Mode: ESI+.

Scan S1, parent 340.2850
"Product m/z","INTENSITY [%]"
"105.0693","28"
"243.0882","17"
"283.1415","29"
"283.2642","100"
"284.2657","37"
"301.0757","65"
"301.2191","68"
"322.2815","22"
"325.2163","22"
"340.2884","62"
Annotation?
Composition C20H38NO3+; not identified further. Elutes at 341 s.

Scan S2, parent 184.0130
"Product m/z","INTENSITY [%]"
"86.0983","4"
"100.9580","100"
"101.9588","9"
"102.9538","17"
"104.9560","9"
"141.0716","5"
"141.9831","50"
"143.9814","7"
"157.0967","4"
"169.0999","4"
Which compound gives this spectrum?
Reads as inorganic or metal-containing ion. Elutes at 342 s.

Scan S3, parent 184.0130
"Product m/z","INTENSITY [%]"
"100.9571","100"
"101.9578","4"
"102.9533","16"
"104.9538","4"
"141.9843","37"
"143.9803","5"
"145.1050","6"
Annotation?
Reads as inorganic or metal-containing ion. Elutes at 343 s.

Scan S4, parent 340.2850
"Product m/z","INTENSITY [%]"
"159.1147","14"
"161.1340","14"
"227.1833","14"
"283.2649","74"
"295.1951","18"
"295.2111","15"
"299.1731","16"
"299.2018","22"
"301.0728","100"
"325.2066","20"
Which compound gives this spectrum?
Tentative composition C20H38NO3+. Elutes at 343 s.

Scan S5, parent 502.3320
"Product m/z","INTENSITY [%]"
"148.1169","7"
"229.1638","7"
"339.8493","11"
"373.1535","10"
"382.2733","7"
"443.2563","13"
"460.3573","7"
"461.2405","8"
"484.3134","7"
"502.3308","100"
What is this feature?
Tentative composition C26H49NO6P+. A better scan would help confirm this. Elutes at 343 s.

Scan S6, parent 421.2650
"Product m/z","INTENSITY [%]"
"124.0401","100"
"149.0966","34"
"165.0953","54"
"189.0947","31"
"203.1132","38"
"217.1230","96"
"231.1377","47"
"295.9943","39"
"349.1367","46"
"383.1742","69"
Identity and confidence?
By mass alone: 149.0966 C10H13O+, 124.0401 C6H6NO2+. Elutes at 344 s.

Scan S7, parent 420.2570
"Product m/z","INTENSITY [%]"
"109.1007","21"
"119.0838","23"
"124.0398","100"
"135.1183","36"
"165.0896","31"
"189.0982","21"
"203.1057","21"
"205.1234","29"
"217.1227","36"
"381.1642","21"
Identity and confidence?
By mass alone: 124.0398 C6H6NO2+, 109.1007 C8H13+. Elutes at 344 s.

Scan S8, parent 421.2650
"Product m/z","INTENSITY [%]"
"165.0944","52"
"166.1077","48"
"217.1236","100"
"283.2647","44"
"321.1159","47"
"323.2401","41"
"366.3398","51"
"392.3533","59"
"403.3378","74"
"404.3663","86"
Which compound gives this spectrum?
No annotation. Elutes at 346 s.

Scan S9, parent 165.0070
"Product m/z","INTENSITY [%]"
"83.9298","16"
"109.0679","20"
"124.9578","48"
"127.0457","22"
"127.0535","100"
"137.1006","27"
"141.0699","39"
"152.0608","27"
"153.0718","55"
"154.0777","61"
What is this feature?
Unknown. Elutes at 348 s.

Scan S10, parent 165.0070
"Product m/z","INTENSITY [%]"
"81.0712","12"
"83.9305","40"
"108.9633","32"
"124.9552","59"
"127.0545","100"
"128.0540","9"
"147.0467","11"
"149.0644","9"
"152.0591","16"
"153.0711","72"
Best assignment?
No confident match or formula. Elutes at 349 s.

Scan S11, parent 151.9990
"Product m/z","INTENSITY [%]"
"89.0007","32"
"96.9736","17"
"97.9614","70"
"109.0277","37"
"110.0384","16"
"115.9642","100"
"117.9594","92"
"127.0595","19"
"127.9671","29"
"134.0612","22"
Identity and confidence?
Not annotated. Elutes at 349 s.

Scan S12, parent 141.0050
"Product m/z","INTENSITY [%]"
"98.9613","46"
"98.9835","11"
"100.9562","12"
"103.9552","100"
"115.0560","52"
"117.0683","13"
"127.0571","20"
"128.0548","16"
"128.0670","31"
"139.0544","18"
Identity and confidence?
Reads as inorganic or metal-containing ion. Elutes at 349 s.

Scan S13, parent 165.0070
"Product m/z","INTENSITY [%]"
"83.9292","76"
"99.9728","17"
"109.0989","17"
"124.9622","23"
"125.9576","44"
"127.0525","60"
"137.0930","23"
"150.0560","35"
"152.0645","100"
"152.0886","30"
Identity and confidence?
Unknown. Elutes at 350 s.

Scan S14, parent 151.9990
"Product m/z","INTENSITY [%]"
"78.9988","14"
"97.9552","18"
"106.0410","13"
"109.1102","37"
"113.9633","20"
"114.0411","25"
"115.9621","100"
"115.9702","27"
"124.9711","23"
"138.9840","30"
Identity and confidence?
Reads as inorganic or metal-containing ion. Elutes at 350 s.

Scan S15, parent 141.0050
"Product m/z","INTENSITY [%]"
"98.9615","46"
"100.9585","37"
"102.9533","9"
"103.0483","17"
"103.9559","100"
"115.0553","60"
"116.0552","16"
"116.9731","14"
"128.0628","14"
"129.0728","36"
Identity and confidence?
Reads as inorganic or metal-containing ion. Elutes at 350 s.

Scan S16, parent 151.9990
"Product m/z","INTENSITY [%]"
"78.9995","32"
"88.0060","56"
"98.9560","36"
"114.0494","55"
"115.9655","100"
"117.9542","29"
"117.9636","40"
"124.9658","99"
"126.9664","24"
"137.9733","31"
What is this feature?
Reads as inorganic or metal-containing ion. Elutes at 350 s.

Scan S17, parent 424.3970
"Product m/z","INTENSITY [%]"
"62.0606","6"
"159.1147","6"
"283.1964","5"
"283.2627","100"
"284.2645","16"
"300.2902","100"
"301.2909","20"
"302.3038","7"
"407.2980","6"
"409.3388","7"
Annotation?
By mass alone: 62.0606 C2H8NO+. Elutes at 351 s.

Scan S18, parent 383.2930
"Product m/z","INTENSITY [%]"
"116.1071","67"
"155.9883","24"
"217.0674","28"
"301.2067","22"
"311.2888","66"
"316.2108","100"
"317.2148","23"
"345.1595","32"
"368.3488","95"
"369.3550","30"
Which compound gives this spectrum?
By mass alone: 116.1071 C6H14NO+. Elutes at 351 s.

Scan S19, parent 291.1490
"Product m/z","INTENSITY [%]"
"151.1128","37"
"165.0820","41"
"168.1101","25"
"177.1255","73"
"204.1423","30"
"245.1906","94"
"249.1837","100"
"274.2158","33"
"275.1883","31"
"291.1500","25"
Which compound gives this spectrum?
By mass alone: 151.1128 C10H15O+. Elutes at 352 s.

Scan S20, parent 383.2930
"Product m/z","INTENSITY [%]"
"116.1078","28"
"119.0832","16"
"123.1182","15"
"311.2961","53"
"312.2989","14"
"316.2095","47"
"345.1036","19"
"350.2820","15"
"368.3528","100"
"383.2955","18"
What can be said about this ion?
By mass alone: 116.1078 C6H14NO+. Elutes at 352 s.

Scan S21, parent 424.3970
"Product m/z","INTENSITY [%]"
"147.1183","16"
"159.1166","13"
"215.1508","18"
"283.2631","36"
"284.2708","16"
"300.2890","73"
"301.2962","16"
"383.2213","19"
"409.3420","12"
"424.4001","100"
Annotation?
By mass alone: 159.1166 C12H15+. Elutes at 353 s.

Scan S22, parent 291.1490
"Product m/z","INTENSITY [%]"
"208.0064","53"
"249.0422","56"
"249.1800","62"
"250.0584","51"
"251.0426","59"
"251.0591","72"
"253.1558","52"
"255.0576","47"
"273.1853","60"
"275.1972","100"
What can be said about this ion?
Unassigned. Elutes at 354 s.

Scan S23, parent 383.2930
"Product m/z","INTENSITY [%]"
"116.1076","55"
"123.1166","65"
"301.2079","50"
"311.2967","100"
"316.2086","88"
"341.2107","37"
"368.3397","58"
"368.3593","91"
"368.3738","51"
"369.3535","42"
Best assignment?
By mass alone: 123.1166 C9H15+, 116.1076 C6H14NO+. Elutes at 354 s.

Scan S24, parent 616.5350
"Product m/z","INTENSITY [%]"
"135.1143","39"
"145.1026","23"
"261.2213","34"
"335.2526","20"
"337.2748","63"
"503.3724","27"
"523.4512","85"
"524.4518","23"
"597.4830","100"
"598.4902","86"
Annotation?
Not annotated. Elutes at 356 s.

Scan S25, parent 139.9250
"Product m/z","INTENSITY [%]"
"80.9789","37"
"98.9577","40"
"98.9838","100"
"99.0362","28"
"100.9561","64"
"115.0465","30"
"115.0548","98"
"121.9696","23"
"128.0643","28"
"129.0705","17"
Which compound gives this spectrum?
Reads as inorganic or metal-containing ion. Elutes at 356 s.

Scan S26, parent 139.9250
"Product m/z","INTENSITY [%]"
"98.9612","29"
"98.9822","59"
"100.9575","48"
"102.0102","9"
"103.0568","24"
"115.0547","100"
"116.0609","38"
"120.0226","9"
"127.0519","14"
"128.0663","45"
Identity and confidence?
Reads as inorganic or metal-containing ion. Elutes at 356 s.

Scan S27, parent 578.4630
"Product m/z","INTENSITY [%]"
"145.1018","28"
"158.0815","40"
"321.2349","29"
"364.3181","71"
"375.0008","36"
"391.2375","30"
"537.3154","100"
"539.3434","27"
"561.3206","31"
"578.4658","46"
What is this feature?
By mass alone: 158.0815 C7H12NO3+, 145.1018 C11H13+. Elutes at 356 s.

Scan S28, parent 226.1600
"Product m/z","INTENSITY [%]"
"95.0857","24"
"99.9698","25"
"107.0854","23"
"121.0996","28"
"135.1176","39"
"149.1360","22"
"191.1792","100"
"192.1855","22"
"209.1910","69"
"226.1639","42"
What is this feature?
By mass alone: 107.0854 C8H11+, 95.0857 C7H11+. Elutes at 357 s.

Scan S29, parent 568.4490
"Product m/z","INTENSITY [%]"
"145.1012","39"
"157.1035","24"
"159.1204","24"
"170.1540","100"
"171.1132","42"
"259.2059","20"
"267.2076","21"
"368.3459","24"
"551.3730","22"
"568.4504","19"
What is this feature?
Tentative formulas, best first: C35H58N3O3+ (56% of fragment height). By mass alone: 171.1132 C8H15N2O2+, 145.1012 C11H13+. Elutes at 358 s.

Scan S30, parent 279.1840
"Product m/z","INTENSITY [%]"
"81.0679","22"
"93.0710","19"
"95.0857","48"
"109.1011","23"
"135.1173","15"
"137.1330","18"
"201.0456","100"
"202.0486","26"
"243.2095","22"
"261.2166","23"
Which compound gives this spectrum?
By mass alone: 137.1330 C10H17+, 135.1173 C10H15+, 109.1011 C8H13+, 95.0857 C7H11+. Elutes at 358 s.

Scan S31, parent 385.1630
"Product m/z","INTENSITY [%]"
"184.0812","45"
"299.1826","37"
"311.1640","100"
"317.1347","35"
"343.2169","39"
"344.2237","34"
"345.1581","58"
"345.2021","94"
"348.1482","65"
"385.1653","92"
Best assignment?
Tentative composition C20H26NaO6+. Elutes at 358 s.

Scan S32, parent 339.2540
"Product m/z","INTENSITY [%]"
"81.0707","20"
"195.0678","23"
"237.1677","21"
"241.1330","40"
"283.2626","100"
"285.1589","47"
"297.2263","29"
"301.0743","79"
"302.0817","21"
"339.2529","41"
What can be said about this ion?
Tentative composition C20H35O4+. Elutes at 358 s.

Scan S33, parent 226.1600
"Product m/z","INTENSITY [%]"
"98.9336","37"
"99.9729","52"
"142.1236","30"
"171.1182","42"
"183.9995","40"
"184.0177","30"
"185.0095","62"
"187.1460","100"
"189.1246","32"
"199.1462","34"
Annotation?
Unassigned. Elutes at 358 s.

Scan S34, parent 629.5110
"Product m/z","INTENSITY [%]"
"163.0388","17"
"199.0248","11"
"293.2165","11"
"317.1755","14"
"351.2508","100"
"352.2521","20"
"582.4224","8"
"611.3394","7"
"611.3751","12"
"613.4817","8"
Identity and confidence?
Unassigned. Elutes at 358 s.

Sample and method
Source: Lecanicillium psalliotae
Acquired on: Xevo TQ MS
Medium: brown rice
Strain: H35
Dataset: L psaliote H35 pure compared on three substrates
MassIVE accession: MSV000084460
